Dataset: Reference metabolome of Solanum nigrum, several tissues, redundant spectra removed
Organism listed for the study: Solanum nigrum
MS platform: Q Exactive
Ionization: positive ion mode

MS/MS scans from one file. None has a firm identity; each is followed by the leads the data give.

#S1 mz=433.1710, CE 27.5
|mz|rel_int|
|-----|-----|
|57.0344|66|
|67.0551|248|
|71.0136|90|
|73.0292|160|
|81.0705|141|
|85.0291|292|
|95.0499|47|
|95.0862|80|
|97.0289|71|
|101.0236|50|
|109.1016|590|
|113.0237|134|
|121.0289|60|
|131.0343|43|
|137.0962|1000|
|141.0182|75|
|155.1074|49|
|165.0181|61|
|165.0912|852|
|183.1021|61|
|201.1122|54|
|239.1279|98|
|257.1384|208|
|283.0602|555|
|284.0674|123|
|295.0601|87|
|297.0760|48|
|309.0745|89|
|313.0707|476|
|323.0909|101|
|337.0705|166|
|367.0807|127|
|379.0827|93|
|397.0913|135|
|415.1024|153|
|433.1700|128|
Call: Precursor loses C6H8O6 to 257.1384. Fragments with one fitting formula: 137.0962 C9H13O+, 113.0237 C5H5O3+, 109.1016 C8H13+, 97.0289 C5H5O2+, 95.0862 C7H11+, 85.0291 C4H5O2+, 81.0705 C6H9+. No confident formula. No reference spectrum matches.

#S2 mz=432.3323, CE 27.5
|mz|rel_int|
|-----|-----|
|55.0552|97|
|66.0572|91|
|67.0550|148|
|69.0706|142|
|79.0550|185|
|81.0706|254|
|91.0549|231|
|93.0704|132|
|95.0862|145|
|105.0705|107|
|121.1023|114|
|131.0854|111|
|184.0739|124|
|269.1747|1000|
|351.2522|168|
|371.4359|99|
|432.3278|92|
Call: Fragments with one fitting formula: 131.0854 C10H11+, 105.0705 C8H9+, 95.0862 C7H11+, 93.0704 C7H9+, 91.0549 C7H7+, 81.0706 C6H9+, 69.0706 C5H9+. Tentative formulas, best first: C23H46NO6+, score 0.36. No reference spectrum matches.

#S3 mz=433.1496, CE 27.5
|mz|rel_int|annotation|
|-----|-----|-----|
|65.0395|77|C5H5+|
|67.0550|45|C5H7+|
|70.0659|41||
|79.0550|91|C6H7+|
|81.0706|43|C6H9+|
|82.0421|25||
|84.0815|26||
|85.0291|68|C4H5O2+|
|86.0971|67||
|91.0549|33||
|95.0497|70|C6H7O+|
|97.0651|38||
|105.0704|85|C8H9+|
|107.0496|166|C7H7O+|
|109.1016|38||
|110.0368|33||
|123.0443|47|C7H7O2+|
|124.0519|25||
|125.0603|29||
|133.0650|81|C9H9O+|
|137.0962|51|C9H13O+|
|142.0260|27||
|153.0548|34||
|155.0707|34||
|156.0843|43||
|161.0599|114|C10H9O2+|
|165.0912|68|C10H13O2+|
|167.0704|207|C9H11O3+|
|171.0655|43|C8H11O4+|
|181.0496|1000|C9H9O4+|
|183.0652|25||
|193.0862|153|C11H13O3+|
|221.0809|343|C12H13O4+|
|249.0759|148|C13H13O5+|
|330.1008|51||
|403.1389|836|C21H23O8+ (CH2O lost)|
Call: C22H25O9+; most likely C22H24O9 as [M+H]+. No structure assigned. Estimated probability 0.83.
Ranked candidates for C22H24O9 [M+H]+: C=C(C(=O)c1cc(OC)c(O)c(OC)c1)C(CO)C(=O)c1cc(OC)c(O)c(OC)c1, p=18%; COc1cc(C2OC(=O)C3C(c4cc(OC)c(O)c(OC)c4)OCC23)cc(OC)c1O (in silico), p=9%; something else, p=73%

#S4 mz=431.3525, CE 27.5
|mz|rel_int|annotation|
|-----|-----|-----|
|55.0552|132|C4H7+|
|57.0343|69|C3H5O+|
|67.0549|64|C5H7+|
|69.0707|227|C5H9+|
|79.0548|61|C6H7+|
|81.0707|99|C6H9+|
|83.0499|38||
|83.0862|217|C6H11+|
|87.0809|64|C5H11O+|
|91.0546|77|C7H7+|
|93.0704|119|C7H9+|
|95.0862|109|C7H11+|
|97.0656|36||
|105.0704|149|C8H9+|
|107.0862|98|C8H11+|
|109.1018|51|C8H13+|
|111.0810|78|C7H11O+|
|119.0860|93|C9H11+|
|121.1015|127|C9H13+|
|129.0911|80|C7H13O2+|
|131.0859|44|C10H11+|
|133.1012|72|C10H13+|
|135.1170|66|C10H15+|
|139.1120|394|C9H15O+|
|140.1071|53||
|145.1014|73|C11H13+|
|147.1173|128|C11H15+|
|149.1327|39||
|159.1172|100|C12H15+|
|161.1328|580|C12H17+|
|173.1326|72|C13H17+|
|255.2113|265|C19H27+|
|273.2214|1000|C19H29O+|
|285.2593|36||
|413.3428|44|C28H45O2+ (H2O lost)|
|431.3530|389|C28H47O3+ (precursor)|
Call: Tentatively CC1COC2(CC1C)OC1CC3C4CCC5CC(O)CCC5(C)C4CCC3(C)C1C2C or a related isomer (C28H46O3, [M+H]+). Estimated probability 0.50.

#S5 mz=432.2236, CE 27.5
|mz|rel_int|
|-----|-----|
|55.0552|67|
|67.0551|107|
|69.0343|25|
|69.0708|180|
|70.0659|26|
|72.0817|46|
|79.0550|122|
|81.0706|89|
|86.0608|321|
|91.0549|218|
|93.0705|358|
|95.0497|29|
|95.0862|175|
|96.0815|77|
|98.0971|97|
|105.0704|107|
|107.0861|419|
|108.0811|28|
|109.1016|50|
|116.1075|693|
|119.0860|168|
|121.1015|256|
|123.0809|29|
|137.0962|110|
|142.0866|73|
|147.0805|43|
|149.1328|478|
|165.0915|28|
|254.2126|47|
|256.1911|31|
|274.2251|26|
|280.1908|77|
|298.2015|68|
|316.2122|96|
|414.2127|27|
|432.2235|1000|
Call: Tentative formulas, best first: C20H34NO9+, score 0.88. Assuming C20H34NO9+: assigned ions: 316.2122 C16H30NO5+, 298.2015 C16H28NO4+, 280.1908 C16H26NO3+, 256.1911 C14H26NO3+, 254.2126 C15H28NO2+, 165.0915 C10H13O2+, 149.1328 C11H17+, 147.0805 C10H11O+, 142.0866 C7H12NO2+, 137.0962 C9H13O+, 123.0809 C8H11O+, 121.1015 C9H13+, 119.0860 C9H11+, 116.1075 C6H14NO+, 109.1016 C8H13+, 108.0811 C7H10N+, 107.0861 C8H11+, 105.0704 C8H9+, 98.0971 C6H12N+, 96.0815 C6H10N+, 95.0862 C7H11+, 95.0497 C6H7O+, 93.0705 C7H9+, 91.0549 C7H7+, 86.0608 C4H8NO+, 81.0706 C6H9+, 79.0550 C6H7+, 72.0817 C4H10N+, 69.0708 C5H9+, 67.0551 C5H7+, 55.0552 C4H7+. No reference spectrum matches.

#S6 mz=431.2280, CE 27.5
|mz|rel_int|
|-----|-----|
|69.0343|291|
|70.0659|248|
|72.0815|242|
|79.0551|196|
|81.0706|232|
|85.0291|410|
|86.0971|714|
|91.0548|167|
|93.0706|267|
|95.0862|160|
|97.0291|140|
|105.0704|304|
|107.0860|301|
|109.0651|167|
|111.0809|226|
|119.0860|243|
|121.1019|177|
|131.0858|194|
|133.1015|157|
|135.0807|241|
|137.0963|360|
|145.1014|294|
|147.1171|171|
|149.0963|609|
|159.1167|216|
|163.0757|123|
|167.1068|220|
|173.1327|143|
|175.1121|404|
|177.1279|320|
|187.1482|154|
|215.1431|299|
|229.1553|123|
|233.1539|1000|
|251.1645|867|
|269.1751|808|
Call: Precursor loses C6H10O5 to 269.1751, C6H12O6 to 251.1645. Fragments with one fitting formula: 173.1327 C13H17+, 149.0963 C10H13O+, 147.1171 C11H15+, 145.1014 C11H13+, 137.0963 C9H13O+, 135.0807 C9H11O+, 133.1015 C10H13+, 131.0858 C10H11+, 121.1019 C9H13+, 119.0860 C9H11+, 111.0809 C7H11O+, 109.0651 C7H9O+, 107.0860 C8H11+, 105.0704 C8H9+, 97.0291 C5H5O2+, 95.0862 C7H11+, 93.0706 C7H9+, 91.0548 C7H7+, 86.0971 C5H12N+, 85.0291 C4H5O2+, 81.0706 C6H9+, 72.0815 C4H10N+. No confident formula. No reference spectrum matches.

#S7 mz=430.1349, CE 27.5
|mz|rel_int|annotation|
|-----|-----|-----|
|53.0395|92|C4H5+|
|55.0187|120|C3H3O+|
|57.0343|66|C3H5O+|
|61.0292|60|C2H5O2+|
|68.9980|29||
|69.0344|369|C4H5O+|
|70.0660|68|C4H8N+|
|71.0500|70|C4H7O+|
|72.0815|52|C4H10N+|
|73.0292|123|C3H5O2+|
|79.0549|49|C6H7+|
|81.0342|342|C5H5O+|
|81.0704|40|C6H9+|
|84.0814|54|C5H10N+|
|85.0291|1000|C4H5O2+|
|86.0972|208|C5H12N+|
|87.0083|442|C3H3O3+|
|91.0395|35||
|91.0548|42|C7H7+|
|97.0290|688|C5H5O2+|
|99.0445|211|C5H7O2+|
|103.0547|56|C8H7+|
|105.0188|534|C3H5O4+|
|105.0704|36||
|107.0496|42|C7H7O+|
|109.0288|323|C6H5O2+|
|117.0185|52|C4H5O4+|
|121.1014|30||
|127.0393|897|C6H7O3+|
|129.0184|40|C5H5O4+|
|145.0497|572|C6H9O4+|
|159.0291|209|C6H7O5+|
|166.0864|48|C9H12NO2+|
|231.0503|174|C9H11O7+|
|249.0595|42||
|314.1385|54||
Call: Best ion formula, uncertain: C18H24NO11+. Estimated probability 0.90.

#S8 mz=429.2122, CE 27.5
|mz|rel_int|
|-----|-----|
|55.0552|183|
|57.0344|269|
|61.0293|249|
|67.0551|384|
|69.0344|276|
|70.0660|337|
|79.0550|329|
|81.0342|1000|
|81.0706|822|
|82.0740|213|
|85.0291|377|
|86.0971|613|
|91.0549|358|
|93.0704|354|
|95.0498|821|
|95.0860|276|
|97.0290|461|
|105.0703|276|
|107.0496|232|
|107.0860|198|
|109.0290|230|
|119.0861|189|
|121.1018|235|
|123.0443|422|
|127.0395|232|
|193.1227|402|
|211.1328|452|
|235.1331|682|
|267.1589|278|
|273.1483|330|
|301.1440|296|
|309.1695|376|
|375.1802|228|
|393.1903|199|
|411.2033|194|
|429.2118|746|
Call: Precursor loses H2O to 411.2033, 3 H2O to 375.1802, C6H10O5 to 267.1589. Fragments with one fitting formula: 127.0395 C6H7O3+, 123.0443 C7H7O2+, 121.1018 C9H13+, 119.0861 C9H11+, 109.0290 C6H5O2+, 107.0860 C8H11+, 107.0496 C7H7O+, 105.0703 C8H9+, 97.0290 C5H5O2+, 95.0860 C7H11+, 95.0498 C6H7O+, 93.0704 C7H9+, 91.0549 C7H7+, 86.0971 C5H12N+, 85.0291 C4H5O2+, 81.0706 C6H9+, 81.0342 C5H5O+, 79.0550 C6H7+. No confident formula. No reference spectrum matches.

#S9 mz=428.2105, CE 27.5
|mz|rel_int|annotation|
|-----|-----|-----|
|67.0551|154|C5H7+|
|79.0549|190|C6H7+|
|81.0707|166|C6H9+|
|83.0499|134|C5H7O+|
|85.0656|116|C5H9O+|
|91.0549|353|C7H7+|
|93.0705|1000|C7H9+|
|95.0499|126|C6H7O+|
|95.0860|193|C7H11+|
|105.0704|214|C8H9+|
|107.0862|145|C8H11+|
|109.0652|261|C7H9O+|
|109.1016|117|C8H13+|
|111.0809|145|C7H11O+|
|117.0703|104|C9H9+|
|119.0859|380|C9H11+|
|121.0650|86|C8H9O+|
|122.0280|132|C3H8NO2S+|
|123.0444|93|C7H7O2+|
|133.1011|129|C10H13+|
|135.0805|80|C9H11O+|
|137.0963|331|C9H13O+|
|143.0857|155|C11H11+|
|153.0911|390|C9H13O2+|
|157.1015|109|C12H13+|
|159.1172|86|C12H15+|
|161.0964|312|C11H13O+|
|179.1071|97|C11H15O2+|
|187.1120|79|C13H15O+|
|215.1071|196|C14H15O2+|
|227.1425|132||
|245.1536|185|C16H21O2+|
|271.1694|456|C18H23O2+|
|289.1794|209||
|307.1902|110||
|392.1895|175|C21H30NO4S+ (2 H2O lost)|
Call: C21H34NO6S+; most likely C21H33NO6S as [M+H]+. No structure assigned. Estimated probability 0.72.

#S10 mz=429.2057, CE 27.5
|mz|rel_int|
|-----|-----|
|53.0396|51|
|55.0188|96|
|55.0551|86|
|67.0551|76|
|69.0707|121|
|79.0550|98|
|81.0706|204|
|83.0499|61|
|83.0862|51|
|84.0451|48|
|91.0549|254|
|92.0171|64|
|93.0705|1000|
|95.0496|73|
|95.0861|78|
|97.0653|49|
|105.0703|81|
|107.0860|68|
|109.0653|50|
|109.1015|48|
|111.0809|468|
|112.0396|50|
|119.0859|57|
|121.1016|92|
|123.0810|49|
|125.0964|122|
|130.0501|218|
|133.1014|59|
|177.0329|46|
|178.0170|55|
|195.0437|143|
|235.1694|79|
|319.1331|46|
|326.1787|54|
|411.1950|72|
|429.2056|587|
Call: Tentative formulas, best first: C20H33N2O6S+, score 0.74. The first would be C20H32N2O6S as [M+H]+. Assuming C20H33N2O6S+: fragments: 411.1950 C20H31N2O5S+, 326.1787 C17H28NO3S+, 319.1331 C13H23N2O5S+, 235.1694 C15H23O2+, 178.0170 C5H8NO4S+, 177.0329 C5H9N2O3S+, 133.1014 C10H13+, 130.0501 C5H8NO3+, 125.0964 C8H13O+, 123.0810 C8H11O+, 121.1016 C9H13+, 119.0859 C9H11+, 112.0396 C5H6NO2+, 111.0809 C7H11O+, 109.1015 C8H13+, 109.0653 C7H9O+, 107.0860 C8H11+, 105.0703 C8H9+, 97.0653 C6H9O+, 95.0861 C7H11+, 95.0496 C6H7O+, 93.0705 C7H9+, 92.0171 C2H6NOS+, 91.0549 C7H7+, 84.0451 C4H6NO+, 83.0862 C6H11+, 83.0499 C5H7O+, 81.0706 C6H9+, 79.0550 C6H7+, 69.0707 C5H9+, 67.0551 C5H7+, 55.0551 C4H7+, 55.0188 C3H3O+, 53.0396 C4H5+. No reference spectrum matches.

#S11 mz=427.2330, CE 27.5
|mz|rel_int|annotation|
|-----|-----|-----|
|55.0552|138|C4H7+|
|61.0293|49|C2H5O2+|
|69.0343|171|C4H5O+|
|69.0707|59|C5H9+|
|79.0550|49|C6H7+|
|81.0342|78|C5H5O+|
|81.0706|69|C6H9+|
|83.0499|200|C5H7O+|
|85.0291|393|C4H5O2+|
|93.0706|67|C7H9+|
|95.0498|244|C6H7O+|
|95.0862|71|C7H11+|
|97.0291|123|C5H5O2+|
|101.0603|98|C5H9O2+|
|105.0704|78|C8H9+|
|107.0861|106|C8H11+|
|109.0291|47|C6H5O2+|
|109.0652|93|C7H9O+|
|109.1017|87|C8H13+|
|119.0858|56|C9H11+|
|121.1014|52|C9H13+|
|127.0393|70|C6H7O3+|
|135.0808|78|C9H11O+|
|135.1171|76|C10H15+|
|145.0495|51|C6H9O4+|
|145.1013|85|C11H13+|
|147.1170|68|C11H15+|
|159.1173|48|C12H15+|
|163.1117|66|C11H15O+|
|165.1276|570|C11H17O+|
|177.0909|59|C11H13O2+|
|191.1077|49|C12H15O2+|
|205.1594|60|C14H21O+|
|247.1695|336|C16H23O2+|
|265.1800|1000|C16H25O3+|
|427.2376|105|C22H35O8+ (precursor)|
Call: C22H35O8+; most likely C22H34O8 as [M+H]+. No structure assigned. Estimated probability 0.75.

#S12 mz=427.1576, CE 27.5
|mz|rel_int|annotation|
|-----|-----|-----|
|150.0776|1000|C6H8N5+|
|295.1151|249||
Call: Tentatively CC(O)C(NC(=O)N(C)c1ncnc2c1ncn2C1OC(CO)C(O)C1O)C(=O)O (C16H22N6O8, [M+H]+). Estimated probability 0.68.
Ranked candidates for C16H22N6O8 [M+H]+: CC(O)C(NC(=O)N(C)c1ncnc2c1ncn2C1OC(CO)C(O)C1O)C(=O)O, p=68%; CN(C(=O)NC1OCC(O)C1O)c1ncnc2c1ncn2C1OC(CO)C(O)C1O, p=4%; CC(O)C(NC(=O)N(C)c1ncnc2c1ncn2C1(CO)OCC(O)C1O)C(=O)O, p=3%; something else, p=25%

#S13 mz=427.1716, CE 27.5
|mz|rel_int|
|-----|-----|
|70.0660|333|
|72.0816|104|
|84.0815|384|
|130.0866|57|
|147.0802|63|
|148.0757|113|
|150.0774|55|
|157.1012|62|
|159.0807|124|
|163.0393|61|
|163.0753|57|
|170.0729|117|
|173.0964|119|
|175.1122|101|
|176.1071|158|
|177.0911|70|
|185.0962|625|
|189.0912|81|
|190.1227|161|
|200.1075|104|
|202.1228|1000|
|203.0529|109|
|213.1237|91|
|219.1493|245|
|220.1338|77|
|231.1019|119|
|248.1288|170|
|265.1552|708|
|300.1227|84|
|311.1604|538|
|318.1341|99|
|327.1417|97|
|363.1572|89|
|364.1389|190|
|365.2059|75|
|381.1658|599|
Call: Tentative formulas, best first: C19H27N2O9+, score 0.88. The first would be C19H26N2O9 as [M+H]+. Assuming C19H27N2O9+: fragments: 381.1658 C18H25N2O7+, 364.1389 C18H22NO7+, 363.1572 C18H23N2O6+, 327.1417 C11H23N2O9+, 318.1341 C17H20NO5+, 311.1604 C15H23N2O5+, 265.1552 C14H21N2O3+, 248.1288 C14H18NO3+, 231.1019 C14H15O3+, 220.1338 C13H18NO2+, 219.1493 C13H19N2O+, 213.1237 C10H17N2O3+, 202.1228 C13H16NO+, 200.1075 C13H14NO+, 190.1227 C12H16NO+, 189.0912 C12H13O2+, 185.0962 C13H13O+, 177.0911 C11H13O2+, 176.1071 C11H14NO+, 175.1122 C12H15O+, 173.0964 C12H13O+, 163.0753 C10H11O2+, 163.0393 C9H7O3+, 159.0807 C11H11O+, 157.1012 C12H13+, 150.0774 C5H12NO4+, 148.0757 C9H10NO+, 147.0802 C10H11O+, 130.0866 C6H12NO2+, 84.0815 C5H10N+, 72.0816 C4H10N+, 70.0660 C4H8N+. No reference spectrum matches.

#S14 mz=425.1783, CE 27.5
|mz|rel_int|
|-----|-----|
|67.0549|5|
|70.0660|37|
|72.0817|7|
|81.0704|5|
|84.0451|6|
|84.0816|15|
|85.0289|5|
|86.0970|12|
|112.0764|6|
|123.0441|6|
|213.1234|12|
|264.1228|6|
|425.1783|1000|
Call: Fragments with one fitting formula: 123.0441 C7H7O2+, 112.0764 C6H10NO+, 86.0970 C5H12N+, 85.0289 C4H5O2+, 84.0451 C4H6NO+, 81.0704 C6H9+, 67.0549 C5H7+. No confident formula. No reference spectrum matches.

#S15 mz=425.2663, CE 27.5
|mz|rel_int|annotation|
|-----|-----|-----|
|55.0550|43|C4H7+|
|57.0344|53|C3H5O+|
|57.0708|237|C4H9+|
|67.0550|89|C5H7+|
|69.0706|56|C5H9+|
|71.0863|164|C5H11+|
|81.0706|112|C6H9+|
|83.0864|53|C6H11+|
|85.1018|78|C6H13+|
|89.0602|54|C4H9O2+|
|95.0860|126|C7H11+|
|109.1021|49|C8H13+|
|113.0003|897|CH6O4P+|
|125.0529|21||
|167.0949|20||
|169.0263|1000|C4H10O5P+|
|187.0367|43|C4H12O6P+|
|221.9078|23||
|239.1508|31||
|243.1514|22||
|305.7791|20||
|308.7266|21||
|313.2739|449|C19H37O3+|
|407.2534|20||
Call: Tentatively CCCCCCCCCCCCCCCC(=O)OCC(O)COP(=O)(O)OC or a related isomer (C20H41O7P, [M+H]+). Estimated probability 0.68.
Ranked candidates for C20H41O7P [M+H]+: CCCCCCCCCCCCCCCC(=O)OCC(O)COP(=O)(O)OC, p=68%; CCCCCCCCCCCCCCCC(=O)OC(CO)COP(=O)(O)OC (in silico), p=3%; something else, p=29%

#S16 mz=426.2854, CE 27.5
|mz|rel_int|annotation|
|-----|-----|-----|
|55.0551|209|C4H7+|
|57.0344|264|C3H5O+|
|61.0293|168|C2H5O2+|
|65.0394|154|C5H5+|
|67.0551|698|C5H7+|
|69.0344|172|C4H5O+|
|69.0708|211|C5H9+|
|71.0134|226|C3H3O2+|
|73.0292|619|C3H5O2+|
|79.0550|1000|C6H7+|
|81.0707|480|C6H9+|
|85.0291|229|C4H5O2+|
|91.0549|1000|C7H7+|
|93.0704|401|C7H9+|
|95.0497|245|C6H7O+|
|95.0861|501|C7H11+|
|97.0290|285|C5H5O2+|
|105.0704|495|C8H9+|
|107.0496|490|C7H7O+|
|107.0860|198|C8H11+|
|109.1011|180|C8H13+|
|115.0394|151|C5H7O3+|
|117.0703|466|C9H9+|
|119.0860|288|C9H11+|
|128.0623|174|C10H8+•|
|129.0700|452|C10H9+|
|131.0855|512|C10H11+|
|135.0808|133|C9H11O+|
|143.0857|275|C11H11+|
|145.1015|242|C11H13+|
|147.0814|136|C10H11O+|
|157.1015|146|C12H13+|
|259.2060|159|C18H27O+|
|277.2158|153||
|301.2167|174|C20H29O2+|
|391.2477|205|C23H35O5+ (H2O + NH3 lost)|
Call: C23H40NO6+; most likely C23H36O6 as [M+NH4]+. No structure assigned. Estimated probability 0.89.
